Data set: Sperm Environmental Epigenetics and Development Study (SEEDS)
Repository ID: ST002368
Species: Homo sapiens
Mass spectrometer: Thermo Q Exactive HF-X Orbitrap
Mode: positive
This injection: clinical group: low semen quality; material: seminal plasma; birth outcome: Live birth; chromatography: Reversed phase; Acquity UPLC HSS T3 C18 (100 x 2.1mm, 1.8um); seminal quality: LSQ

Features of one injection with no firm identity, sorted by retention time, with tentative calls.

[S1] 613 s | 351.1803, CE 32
351.1802: 56 [C19H27O6+ (precursor)], 333.1942: 74, 315.1997: 100, 304.9422: 23, 297.1895: 57, 279.1774: 23, 245.1541: 28 [C16H21O2+], 231.1397: 31, 220.8835: 22, 218.8692: 26, 217.1225: 68 [C14H17O2+], 213.1278: 29 [C15H17O+], 202.8735: 20, 199.1111: 39 [C14H15O+], 185.0966: 21 [C13H13O+], 147.0811: 28 [C10H11O+], 145.0658: 20 [C10H9O+], 133.0654: 61 [C9H9O+], 121.0648: 22 [C8H9O+], 99.0807: 52 [C6H11O+], 95.0860: 23 [C7H11+], 81.0701: 54 [C6H9+]
What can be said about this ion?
Ion formula probably C19H27O6+. Estimated probability 0.59. The spectrum may be mixed.

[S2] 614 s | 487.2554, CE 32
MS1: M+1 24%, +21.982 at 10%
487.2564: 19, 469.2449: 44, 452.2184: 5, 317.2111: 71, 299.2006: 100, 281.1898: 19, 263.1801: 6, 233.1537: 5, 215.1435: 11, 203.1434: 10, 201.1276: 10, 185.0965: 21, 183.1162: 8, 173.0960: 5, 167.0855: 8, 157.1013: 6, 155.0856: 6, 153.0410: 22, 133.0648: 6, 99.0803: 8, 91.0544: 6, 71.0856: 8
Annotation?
Neutral losses: H2O to 469.2449. Tentative formulas, best first: C25H35N4O6+ (score 0.77, explains 96%). The first would be C25H34N4O6 as [M+H]+. If C25H35N4O6+: fragment formulas: 469.2449 C25H33N4O5+, 452.2184 C25H30N3O5+, 317.2111 C20H29O3+, 299.2006 C20H27O2+, 281.1898 C20H25O+, 263.1801 C20H23+, 233.1537 C15H21O2+, 215.1435 C15H19O+, 203.1434 C14H19O+, 201.1276 C14H17O+, 185.0965 C13H13O+, 183.1162 C14H15+, 173.0960 C12H13O+, 167.0855 C13H11+, 157.1013 C12H13+, 155.0856 C12H11+, 153.0410 C5H5N4O2+, 133.0648 C9H9O+, 99.0803 C6H11O+, 91.0544 C7H7+, 71.0856 C5H11+. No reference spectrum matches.

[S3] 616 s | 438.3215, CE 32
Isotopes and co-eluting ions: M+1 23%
438.3221: 100 [C25H44NO5+ (precursor)], 215.1440: 1 [C15H19O+], 187.1136: 1, 185.0966: 1 [C13H13O+], 173.0978: 1, 157.1230: 1 [C9H17O2+], 145.1021: 1 [C11H13+], 143.0857: 1 [C11H11+], 133.0650: 1 [C9H9O+], 129.0700: 1 [C10H9+], 121.0652: 1 [C8H9O+], 109.0653: 1 [C7H9O+], 105.0700: 1 [C8H9+], 104.1072: 2 [C5H14NO+], 99.0806: 1 [C6H11O+], 95.0852: 1 [C7H11+], 93.0698: 1 [C7H9+], 91.0539: 1 [C7H7+], 81.0698: 1 [C6H9+], 72.0806: 1 [C4H10N+], 71.0857: 1 [C5H11+], 60.0811: 4 [C3H10N+]
Annotation?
Ion formula probably C25H44NO5+. Estimated probability 0.71.

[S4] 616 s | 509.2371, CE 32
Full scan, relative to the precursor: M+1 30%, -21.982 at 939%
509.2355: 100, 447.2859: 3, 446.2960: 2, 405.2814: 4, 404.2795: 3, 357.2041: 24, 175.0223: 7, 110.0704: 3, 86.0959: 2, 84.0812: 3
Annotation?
Low-mass fragments fit 84.0812 C5H10N+. Tentative formulas, best first: C25H34N4NaO6+ (score 0.11, explains 58%). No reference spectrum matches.

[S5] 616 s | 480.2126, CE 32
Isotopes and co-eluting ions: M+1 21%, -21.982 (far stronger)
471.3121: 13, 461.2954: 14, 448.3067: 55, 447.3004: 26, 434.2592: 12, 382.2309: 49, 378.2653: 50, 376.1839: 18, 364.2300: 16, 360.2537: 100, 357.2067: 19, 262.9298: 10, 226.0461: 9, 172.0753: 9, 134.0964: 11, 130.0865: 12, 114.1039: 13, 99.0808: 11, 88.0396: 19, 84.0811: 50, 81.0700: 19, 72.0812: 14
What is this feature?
Low-mass fragments fit 134.0964 C9H12N+, 130.0865 C6H12NO2+, 99.0808 C6H11O+, 88.0396 C3H6NO2+, 84.0811 C5H10N+, 81.0700 C6H9+, 72.0812 C4H10N+. Often a marker: 84.0811 (lysine or pipecolate immonium); isomers are possible. No formula scored well. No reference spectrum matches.

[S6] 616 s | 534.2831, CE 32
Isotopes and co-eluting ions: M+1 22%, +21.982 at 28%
534.2842: 77 [C27H45KNO7+ (precursor)], 516.2723: 6 [C27H43KNO6+ (H2O lost)], 488.3005: 2, 460.2475: 6 [C24H39KNO5+ (C3H6O2 lost)], 442.2319: 8, 380.2794: 100 [C22H38NO4+], 362.2696: 24 [C22H36NO3+], 344.2577: 5 [C22H34NO2+], 266.1750: 3, 248.1647: 3, 159.1186: 3, 99.0805: 3, 71.0855: 2
Best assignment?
Ion formula probably C27H45KNO7+. Another ion of the same compound would help confirm this. Estimated probability 0.76.

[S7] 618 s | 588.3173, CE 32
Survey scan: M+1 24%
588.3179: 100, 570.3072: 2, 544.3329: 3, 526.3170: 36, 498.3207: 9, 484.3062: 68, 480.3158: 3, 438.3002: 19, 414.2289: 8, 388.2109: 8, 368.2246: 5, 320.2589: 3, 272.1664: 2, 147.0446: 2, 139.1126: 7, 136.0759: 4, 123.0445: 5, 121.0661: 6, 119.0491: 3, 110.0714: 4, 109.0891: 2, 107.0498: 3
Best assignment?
Low-mass fragments fit 136.0759 C8H10NO+, 123.0445 C7H7O2+, 110.0714 C5H8N3+. No formula scored well. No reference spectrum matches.

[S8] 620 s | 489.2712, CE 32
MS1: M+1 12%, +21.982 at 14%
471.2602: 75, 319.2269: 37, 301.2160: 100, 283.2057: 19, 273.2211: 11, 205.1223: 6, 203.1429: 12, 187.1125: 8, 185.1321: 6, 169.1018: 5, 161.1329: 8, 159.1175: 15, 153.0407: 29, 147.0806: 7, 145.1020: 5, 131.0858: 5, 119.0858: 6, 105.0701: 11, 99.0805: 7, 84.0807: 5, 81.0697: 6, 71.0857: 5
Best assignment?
Neutral losses: H2O to 471.2602. Tentative formulas, best first: C25H37N4O6+ (score 0.71, explains 100%). The first would be C25H36N4O6 as [M+H]+. If C25H37N4O6+: peaks explained: 471.2602 C25H35N4O5+, 319.2269 C20H31O3+, 301.2160 C20H29O2+, 283.2057 C20H27O+, 273.2211 C19H29O+, 205.1223 C13H17O2+, 203.1429 C14H19O+, 187.1125 C13H15O+, 185.1321 C14H17+, 169.1018 C13H13+, 161.1329 C12H17+, 159.1175 C12H15+, 153.0407 C5H5N4O2+, 147.0806 C10H11O+, 145.1020 C11H13+, 131.0858 C10H11+, 119.0858 C9H11+, 105.0701 C8H9+, 99.0805 C6H11O+, 84.0807 C5H10N+, 81.0697 C6H9+, 71.0857 C5H11+. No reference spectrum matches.

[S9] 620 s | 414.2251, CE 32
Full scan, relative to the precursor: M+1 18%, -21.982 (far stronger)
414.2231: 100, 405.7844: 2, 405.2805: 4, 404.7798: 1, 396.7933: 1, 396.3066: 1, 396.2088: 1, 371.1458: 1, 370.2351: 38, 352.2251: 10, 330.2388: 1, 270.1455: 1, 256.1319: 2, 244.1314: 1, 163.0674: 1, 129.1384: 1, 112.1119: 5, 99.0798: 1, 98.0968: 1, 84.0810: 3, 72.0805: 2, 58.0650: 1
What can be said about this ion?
Neutral losses: CO2 to 370.2351. Low-mass fragments fit 112.1119 C7H14N+, 84.0810 C5H10N+. Tentative formulas, best first: C22H33NNaO5+ (score 0.09, explains 60%). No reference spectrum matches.

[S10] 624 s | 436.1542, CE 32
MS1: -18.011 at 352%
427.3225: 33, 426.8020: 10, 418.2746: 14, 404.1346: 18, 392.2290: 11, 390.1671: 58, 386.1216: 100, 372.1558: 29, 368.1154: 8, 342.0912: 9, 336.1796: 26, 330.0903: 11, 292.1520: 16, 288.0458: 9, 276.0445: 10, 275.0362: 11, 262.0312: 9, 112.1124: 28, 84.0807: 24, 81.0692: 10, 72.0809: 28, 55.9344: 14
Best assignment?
Low-mass fragments fit 112.1124 C7H14N+, 84.0807 C5H10N+, 72.0809 C4H10N+. Often a marker: 84.0807 (lysine or pipecolate immonium); isomers are possible. No formula scored well. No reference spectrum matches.

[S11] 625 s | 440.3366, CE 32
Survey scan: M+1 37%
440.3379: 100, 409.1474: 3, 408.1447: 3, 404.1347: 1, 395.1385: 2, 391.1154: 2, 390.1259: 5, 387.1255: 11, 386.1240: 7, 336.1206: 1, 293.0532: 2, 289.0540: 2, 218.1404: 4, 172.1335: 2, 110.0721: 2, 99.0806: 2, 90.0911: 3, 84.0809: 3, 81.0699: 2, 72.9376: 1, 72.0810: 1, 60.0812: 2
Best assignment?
Low-mass fragments fit 172.1335 C9H18NO2+, 99.0806 C6H11O+, 90.0911 C4H12NO+, 84.0809 C5H10N+, 81.0699 C6H9+, 72.0810 C4H10N+, 60.0812 C3H10N+. Often a marker: 84.0809 (lysine or pipecolate immonium); isomers are possible. No formula scored well. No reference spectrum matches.

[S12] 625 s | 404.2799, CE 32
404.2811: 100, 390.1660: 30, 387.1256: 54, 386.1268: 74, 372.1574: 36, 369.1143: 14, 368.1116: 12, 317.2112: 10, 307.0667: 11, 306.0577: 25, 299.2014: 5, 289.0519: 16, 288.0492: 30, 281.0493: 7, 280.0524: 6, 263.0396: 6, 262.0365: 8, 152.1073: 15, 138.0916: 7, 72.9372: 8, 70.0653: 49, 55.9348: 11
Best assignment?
Ion formula probably C24H38NO4+. Another ion of the same compound would help confirm this. Much of the strong signal is not assigned to this ion. The spectrum may be mixed.

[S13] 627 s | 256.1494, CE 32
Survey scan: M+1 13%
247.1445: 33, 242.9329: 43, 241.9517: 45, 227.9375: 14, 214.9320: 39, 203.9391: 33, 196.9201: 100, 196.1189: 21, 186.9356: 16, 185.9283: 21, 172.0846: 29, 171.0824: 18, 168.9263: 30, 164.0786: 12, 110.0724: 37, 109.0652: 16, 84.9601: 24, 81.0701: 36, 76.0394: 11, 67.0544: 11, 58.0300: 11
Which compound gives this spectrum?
Low-mass fragments fit 109.0652 C7H9O+, 81.0701 C6H9+, 76.0394 C2H6NO2+, 67.0544 C5H7+. No formula scored well. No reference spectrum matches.

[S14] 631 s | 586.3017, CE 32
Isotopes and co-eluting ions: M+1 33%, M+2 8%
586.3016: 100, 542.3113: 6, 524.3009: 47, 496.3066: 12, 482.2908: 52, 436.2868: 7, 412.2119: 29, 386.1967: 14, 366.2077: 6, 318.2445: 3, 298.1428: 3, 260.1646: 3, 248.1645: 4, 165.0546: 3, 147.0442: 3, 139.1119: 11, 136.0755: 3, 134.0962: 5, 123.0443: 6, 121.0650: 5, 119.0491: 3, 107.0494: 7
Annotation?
Neutral losses: CO2 to 542.3113. Low-mass fragments fit 139.1119 C9H15O+, 136.0755 C8H10NO+, 134.0962 C9H12N+, 123.0443 C7H7O2+, 121.0650 C8H9O+, 107.0494 C7H7O+. No formula scored well. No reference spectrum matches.

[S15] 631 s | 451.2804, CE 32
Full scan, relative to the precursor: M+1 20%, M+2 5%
451.2821: 100 [C24H39N2O6+ (precursor)], 442.2801: 3, 441.7869: 2, 434.2570: 5, 433.2711: 5 [C24H37N2O5+ (H2O lost)], 406.2606: 3 [C23H36NO5+ (CH3NO lost)], 405.2763: 2 [C23H37N2O4+ (CH2O2 lost)], 388.2481: 8 [C23H34NO4+ (CH5NO2 lost)], 362.2681: 2 [C22H36NO3+ (C2H3NO3 lost)], 351.1916: 4 [C18H27N2O5+], 344.2611: 2, 336.2586: 6, 319.2313: 2, 288.1604: 3 [C17H22NO3+], 131.0869: 2, 124.0401: 2 [C6H6NO2+], 99.0808: 3 [C6H11O+], 87.0556: 4 [C3H7N2O+], 84.0810: 6 [C5H10N+], 81.0700: 2 [C6H9+], 72.0810: 6 [C4H10N+], 60.0449: 2 [C2H6NO+]
Which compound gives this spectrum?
Ion formula probably C24H39N2O6+. This scan alone may not settle the call. Estimated probability 0.86.

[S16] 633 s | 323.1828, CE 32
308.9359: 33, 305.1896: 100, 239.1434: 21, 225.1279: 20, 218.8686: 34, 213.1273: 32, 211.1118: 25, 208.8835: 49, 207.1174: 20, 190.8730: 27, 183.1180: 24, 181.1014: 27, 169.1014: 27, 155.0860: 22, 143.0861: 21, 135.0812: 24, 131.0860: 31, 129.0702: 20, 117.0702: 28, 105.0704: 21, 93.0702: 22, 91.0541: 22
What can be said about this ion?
Low-mass fragments fit 169.1014 C13H13+, 155.0860 C12H11+, 143.0861 C11H11+, 131.0860 C10H11+, 129.0702 C10H9+, 117.0702 C9H9+, 105.0704 C8H9+, 93.0702 C7H9+, 91.0541 C7H7+. Often a marker: 91.0541 (benzyl or tropylium); isomers are possible. No formula scored well. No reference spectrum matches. The spectrum may be mixed.

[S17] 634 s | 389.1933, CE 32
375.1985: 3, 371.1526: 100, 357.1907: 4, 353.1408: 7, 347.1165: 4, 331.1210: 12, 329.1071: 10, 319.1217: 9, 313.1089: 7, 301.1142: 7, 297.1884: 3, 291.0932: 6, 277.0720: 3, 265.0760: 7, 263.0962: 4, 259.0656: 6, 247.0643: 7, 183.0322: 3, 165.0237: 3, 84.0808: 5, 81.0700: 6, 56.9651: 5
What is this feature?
Ion formula probably C20H30NaO6+. Another ion of the same compound would help confirm this. The spectrum may be mixed.

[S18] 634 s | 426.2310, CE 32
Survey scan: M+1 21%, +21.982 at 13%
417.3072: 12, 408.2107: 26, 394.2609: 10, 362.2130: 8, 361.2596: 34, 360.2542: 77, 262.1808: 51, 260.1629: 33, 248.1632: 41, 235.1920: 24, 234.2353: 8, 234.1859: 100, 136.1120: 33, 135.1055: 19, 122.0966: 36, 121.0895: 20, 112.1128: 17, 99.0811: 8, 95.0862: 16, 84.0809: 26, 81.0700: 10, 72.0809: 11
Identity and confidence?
Low-mass fragments fit 136.1120 C9H14N+, 122.0966 C8H12N+, 112.1128 C7H14N+, 95.0862 C7H11+, 84.0809 C5H10N+, 81.0700 C6H9+, 72.0809 C4H10N+. Often a marker: 84.0809 (lysine or pipecolate immonium); isomers are possible. No formula scored well. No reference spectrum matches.

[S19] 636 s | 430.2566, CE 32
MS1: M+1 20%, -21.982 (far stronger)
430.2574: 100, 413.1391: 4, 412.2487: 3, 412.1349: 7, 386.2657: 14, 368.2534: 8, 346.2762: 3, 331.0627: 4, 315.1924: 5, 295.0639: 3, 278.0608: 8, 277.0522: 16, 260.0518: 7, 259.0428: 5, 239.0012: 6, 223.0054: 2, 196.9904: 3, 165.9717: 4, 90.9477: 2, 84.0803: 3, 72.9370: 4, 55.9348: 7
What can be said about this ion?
Composition C23H37NNaO5+; not identified further. Another ion of the same compound would help confirm this.

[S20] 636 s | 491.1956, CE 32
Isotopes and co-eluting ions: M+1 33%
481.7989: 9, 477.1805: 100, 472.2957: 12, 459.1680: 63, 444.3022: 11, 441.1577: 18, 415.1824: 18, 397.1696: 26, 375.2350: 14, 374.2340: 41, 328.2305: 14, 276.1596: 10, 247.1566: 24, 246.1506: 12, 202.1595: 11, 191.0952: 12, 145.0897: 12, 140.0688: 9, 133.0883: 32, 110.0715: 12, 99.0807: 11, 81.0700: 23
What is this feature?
Low-mass fragments fit 110.0715 C5H8N3+, 99.0807 C6H11O+, 81.0700 C6H9+. No formula scored well. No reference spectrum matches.

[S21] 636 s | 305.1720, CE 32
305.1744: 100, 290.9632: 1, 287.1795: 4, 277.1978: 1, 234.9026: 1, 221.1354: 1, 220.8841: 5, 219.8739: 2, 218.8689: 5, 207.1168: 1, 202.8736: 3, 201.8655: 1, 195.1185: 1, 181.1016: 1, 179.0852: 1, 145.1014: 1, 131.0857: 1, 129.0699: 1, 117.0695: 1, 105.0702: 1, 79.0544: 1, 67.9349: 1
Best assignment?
Composition C16H26NaO4+; not identified further. Another ion of the same compound would help confirm this. The spectrum may be mixed.

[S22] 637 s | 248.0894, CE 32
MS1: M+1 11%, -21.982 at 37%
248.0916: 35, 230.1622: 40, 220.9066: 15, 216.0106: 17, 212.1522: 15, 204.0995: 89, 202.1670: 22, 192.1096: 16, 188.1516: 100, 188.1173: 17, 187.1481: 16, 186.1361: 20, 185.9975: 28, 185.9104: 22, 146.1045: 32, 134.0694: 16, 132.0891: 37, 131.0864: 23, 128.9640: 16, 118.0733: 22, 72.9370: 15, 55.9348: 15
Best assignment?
Neutral losses: CO2 to 204.0995. No formula scored well. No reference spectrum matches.
